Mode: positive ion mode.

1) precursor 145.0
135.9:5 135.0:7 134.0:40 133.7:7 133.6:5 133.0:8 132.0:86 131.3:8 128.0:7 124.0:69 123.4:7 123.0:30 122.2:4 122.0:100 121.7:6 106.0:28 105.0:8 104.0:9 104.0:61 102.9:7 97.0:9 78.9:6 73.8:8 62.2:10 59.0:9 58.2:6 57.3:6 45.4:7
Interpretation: Reads as inorganic or metal-containing ion. A better scan would help confirm this. (p = 0.61). Retention time: 6.0 min.

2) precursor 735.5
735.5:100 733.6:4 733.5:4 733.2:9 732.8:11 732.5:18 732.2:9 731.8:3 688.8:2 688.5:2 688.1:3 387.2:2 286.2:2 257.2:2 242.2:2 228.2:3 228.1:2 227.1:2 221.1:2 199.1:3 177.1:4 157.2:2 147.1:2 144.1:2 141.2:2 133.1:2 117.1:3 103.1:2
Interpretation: Tentative composition C41H77NaO7P+. This ion alone may not settle the call. Retention time: 11.1 min.

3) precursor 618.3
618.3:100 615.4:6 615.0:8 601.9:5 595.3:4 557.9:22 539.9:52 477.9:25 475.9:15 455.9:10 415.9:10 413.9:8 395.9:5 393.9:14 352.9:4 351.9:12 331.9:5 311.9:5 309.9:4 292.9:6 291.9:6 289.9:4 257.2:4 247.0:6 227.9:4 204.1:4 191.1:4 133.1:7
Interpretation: Tentative composition C26H48N7O10+. The call may need more than this one scan. Retention time: 11.3 min.

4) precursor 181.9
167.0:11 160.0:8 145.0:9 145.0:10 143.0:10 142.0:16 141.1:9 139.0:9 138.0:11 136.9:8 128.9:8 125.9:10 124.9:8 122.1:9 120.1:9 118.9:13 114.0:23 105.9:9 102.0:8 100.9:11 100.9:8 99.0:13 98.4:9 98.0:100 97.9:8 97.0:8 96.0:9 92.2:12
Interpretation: Reads as inorganic or metal-containing ion. A better scan would help confirm this. (p = 0.74). Retention time: 12.7 min.

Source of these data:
Instrument: maXis
Study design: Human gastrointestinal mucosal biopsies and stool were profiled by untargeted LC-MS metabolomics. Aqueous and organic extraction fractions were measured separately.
Sample: run type: blank; method: aqueous extract, maXis
Data set: Human dataset
Keywords: Human, Gastrointestinal tract
